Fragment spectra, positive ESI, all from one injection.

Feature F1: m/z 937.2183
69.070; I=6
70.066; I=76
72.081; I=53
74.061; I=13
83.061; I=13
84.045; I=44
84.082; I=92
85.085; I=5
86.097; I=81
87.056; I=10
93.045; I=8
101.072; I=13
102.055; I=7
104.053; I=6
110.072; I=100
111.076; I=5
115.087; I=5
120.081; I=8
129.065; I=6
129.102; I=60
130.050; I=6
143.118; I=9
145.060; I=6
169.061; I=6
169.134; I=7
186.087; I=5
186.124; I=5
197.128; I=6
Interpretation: Small ions: 169.134 C9H17N2O+, 169.061 C7H9N2O3+, 143.118 C7H15N2O+, 130.050 C5H8NO3+, 129.065 C5H9N2O2+, 115.087 C5H11N2O+, 102.055 C4H8NO2+, 101.072 C4H9N2O+, 93.045 C5H5N2+, 87.056 C3H7N2O+, 86.097 C5H12N+, 84.082 C5H10N+, 84.045 C4H6NO+, 83.061 C4H7N2+, 74.061 C3H8NO+, 72.081 C4H10N+, 70.066 C4H8N+, 69.070 C5H9+. Possible markers: 86.097 (leucine or isoleucine immonium), 84.082 (lysine or pipecolate immonium), 84.045 (glutamate or glutamine fragment).

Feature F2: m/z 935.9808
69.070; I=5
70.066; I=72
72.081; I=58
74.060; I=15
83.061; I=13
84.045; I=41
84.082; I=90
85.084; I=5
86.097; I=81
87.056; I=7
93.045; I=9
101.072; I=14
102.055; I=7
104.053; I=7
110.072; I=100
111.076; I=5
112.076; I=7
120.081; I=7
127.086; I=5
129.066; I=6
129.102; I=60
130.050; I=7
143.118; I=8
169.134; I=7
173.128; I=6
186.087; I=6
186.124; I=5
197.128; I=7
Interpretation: Small ions: 169.134 C9H17N2O+, 143.118 C7H15N2O+, 130.050 C5H8NO3+, 129.066 C5H9N2O2+, 112.076 C6H10NO+, 102.055 C4H8NO2+, 101.072 C4H9N2O+, 93.045 C5H5N2+, 87.056 C3H7N2O+, 86.097 C5H12N+, 84.082 C5H10N+, 84.045 C4H6NO+, 83.061 C4H7N2+, 74.060 C3H8NO+, 72.081 C4H10N+, 70.066 C4H8N+, 69.070 C5H9+. Possible markers: 86.097 (leucine or isoleucine immonium), 84.082 (lysine or pipecolate immonium), 84.045 (glutamate or glutamine fragment).

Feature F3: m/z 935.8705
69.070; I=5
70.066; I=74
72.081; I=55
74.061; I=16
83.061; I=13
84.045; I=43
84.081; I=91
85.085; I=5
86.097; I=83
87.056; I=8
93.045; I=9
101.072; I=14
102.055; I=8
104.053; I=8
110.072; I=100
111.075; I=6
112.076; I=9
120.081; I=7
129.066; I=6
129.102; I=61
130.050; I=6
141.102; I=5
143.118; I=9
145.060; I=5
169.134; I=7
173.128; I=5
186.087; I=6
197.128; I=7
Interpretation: Small ions: 169.134 C9H17N2O+, 145.060 C5H9N2O3+, 143.118 C7H15N2O+, 130.050 C5H8NO3+, 129.066 C5H9N2O2+, 112.076 C6H10NO+, 102.055 C4H8NO2+, 101.072 C4H9N2O+, 93.045 C5H5N2+, 87.056 C3H7N2O+, 86.097 C5H12N+, 84.081 C5H10N+, 83.061 C4H7N2+, 74.061 C3H8NO+, 72.081 C4H10N+, 70.066 C4H8N+, 69.070 C5H9+. Possible markers: 86.097 (leucine or isoleucine immonium), 84.081 (lysine or pipecolate immonium), 70.066 (proline immonium).

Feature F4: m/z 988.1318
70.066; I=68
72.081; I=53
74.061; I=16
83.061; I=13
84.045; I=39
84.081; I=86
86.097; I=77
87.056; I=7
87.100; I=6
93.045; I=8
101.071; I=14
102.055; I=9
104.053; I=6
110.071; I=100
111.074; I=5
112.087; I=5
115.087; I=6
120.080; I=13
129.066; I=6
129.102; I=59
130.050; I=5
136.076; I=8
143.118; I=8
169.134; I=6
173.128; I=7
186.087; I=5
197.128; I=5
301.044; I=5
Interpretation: Small ions: 169.134 C9H17N2O+, 143.118 C7H15N2O+, 136.076 C8H10NO+, 130.050 C5H8NO3+, 129.066 C5H9N2O2+, 115.087 C5H11N2O+, 112.087 C5H10N3+, 110.071 C5H8N3+, 102.055 C4H8NO2+, 101.071 C4H9N2O+, 93.045 C5H5N2+, 86.097 C5H12N+, 84.081 C5H10N+, 84.045 C4H6NO+, 83.061 C4H7N2+, 74.061 C3H8NO+, 72.081 C4H10N+, 70.066 C4H8N+. Possible markers: 110.071 (histidine immonium), 86.097 (leucine or isoleucine immonium), 84.081 (lysine or pipecolate immonium).

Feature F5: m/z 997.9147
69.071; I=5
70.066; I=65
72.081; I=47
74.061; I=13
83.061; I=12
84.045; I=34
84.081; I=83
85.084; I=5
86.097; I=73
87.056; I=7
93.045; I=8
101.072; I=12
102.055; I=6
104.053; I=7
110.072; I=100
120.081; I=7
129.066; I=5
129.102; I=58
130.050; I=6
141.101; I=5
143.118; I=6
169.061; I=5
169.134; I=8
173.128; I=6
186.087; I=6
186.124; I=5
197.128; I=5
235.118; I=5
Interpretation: Small ions: 169.134 C9H17N2O+, 143.118 C7H15N2O+, 130.050 C5H8NO3+, 129.066 C5H9N2O2+, 102.055 C4H8NO2+, 101.072 C4H9N2O+, 93.045 C5H5N2+, 87.056 C3H7N2O+, 86.097 C5H12N+, 84.081 C5H10N+, 83.061 C4H7N2+, 74.061 C3H8NO+, 72.081 C4H10N+, 70.066 C4H8N+, 69.071 C5H9+. Possible markers: 86.097 (leucine or isoleucine immonium), 84.081 (lysine or pipecolate immonium), 70.066 (proline immonium).

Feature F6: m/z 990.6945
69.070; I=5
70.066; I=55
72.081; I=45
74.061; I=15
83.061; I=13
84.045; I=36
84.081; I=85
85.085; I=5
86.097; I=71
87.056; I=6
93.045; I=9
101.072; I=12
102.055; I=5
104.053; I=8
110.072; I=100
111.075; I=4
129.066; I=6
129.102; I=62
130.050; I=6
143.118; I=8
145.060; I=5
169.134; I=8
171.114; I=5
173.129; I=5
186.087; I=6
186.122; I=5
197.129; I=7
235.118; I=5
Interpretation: Small ions: 169.134 C9H17N2O+, 145.060 C5H9N2O3+, 143.118 C7H15N2O+, 130.050 C5H8NO3+, 129.066 C5H9N2O2+, 102.055 C4H8NO2+, 101.072 C4H9N2O+, 93.045 C5H5N2+, 87.056 C3H7N2O+, 86.097 C5H12N+, 84.081 C5H10N+, 84.045 C4H6NO+, 83.061 C4H7N2+, 74.061 C3H8NO+, 72.081 C4H10N+, 70.066 C4H8N+, 69.070 C5H9+. Possible markers: 86.097 (leucine or isoleucine immonium), 84.081 (lysine or pipecolate immonium), 84.045 (glutamate or glutamine fragment).

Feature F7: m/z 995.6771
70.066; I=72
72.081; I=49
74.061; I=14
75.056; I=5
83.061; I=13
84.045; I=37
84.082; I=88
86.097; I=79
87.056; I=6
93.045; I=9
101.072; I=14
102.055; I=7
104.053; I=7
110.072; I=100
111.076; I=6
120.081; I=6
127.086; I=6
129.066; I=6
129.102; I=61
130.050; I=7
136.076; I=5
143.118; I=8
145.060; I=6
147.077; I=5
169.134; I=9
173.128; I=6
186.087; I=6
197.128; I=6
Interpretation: Small ions: 169.134 C9H17N2O+, 145.060 C5H9N2O3+, 143.118 C7H15N2O+, 130.050 C5H8NO3+, 129.066 C5H9N2O2+, 102.055 C4H8NO2+, 101.072 C4H9N2O+, 93.045 C5H5N2+, 87.056 C3H7N2O+, 86.097 C5H12N+, 83.061 C4H7N2+, 74.061 C3H8NO+, 72.081 C4H10N+, 70.066 C4H8N+. Possible markers: 86.097 (leucine or isoleucine immonium), 70.066 (proline immonium).

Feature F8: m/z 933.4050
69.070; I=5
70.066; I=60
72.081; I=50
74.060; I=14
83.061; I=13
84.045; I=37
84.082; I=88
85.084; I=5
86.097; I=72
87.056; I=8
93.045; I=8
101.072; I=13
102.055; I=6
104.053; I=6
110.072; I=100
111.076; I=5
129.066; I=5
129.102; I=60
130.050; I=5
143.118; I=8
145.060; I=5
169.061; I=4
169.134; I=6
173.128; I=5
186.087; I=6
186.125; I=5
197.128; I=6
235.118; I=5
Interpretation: Small ions: 169.134 C9H17N2O+, 143.118 C7H15N2O+, 130.050 C5H8NO3+, 129.066 C5H9N2O2+, 102.055 C4H8NO2+, 101.072 C4H9N2O+, 93.045 C5H5N2+, 87.056 C3H7N2O+, 86.097 C5H12N+, 84.082 C5H10N+, 84.045 C4H6NO+, 83.061 C4H7N2+, 74.060 C3H8NO+, 72.081 C4H10N+, 70.066 C4H8N+. Possible markers: 86.097 (leucine or isoleucine immonium), 84.082 (lysine or pipecolate immonium), 84.045 (glutamate or glutamine fragment).

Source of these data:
Study organism: Rattus norvegicus
Acquired on: Thermo Q Exactive HF-X Orbitrap
Preparation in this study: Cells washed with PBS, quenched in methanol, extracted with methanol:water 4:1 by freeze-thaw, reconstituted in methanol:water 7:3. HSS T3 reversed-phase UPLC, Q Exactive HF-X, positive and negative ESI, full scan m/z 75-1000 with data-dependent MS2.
Method: positive ion mode, reversed phase HSS T3
Sample metadata: chromatography: Reversed phase; ACQUITY UPLC HSS T3 (100 x 2.1mm,1.8um); material: Rat H9C2 cell line
Project: The metabolic effects of succinylation and desuccinylation of HADHB at lysine 292
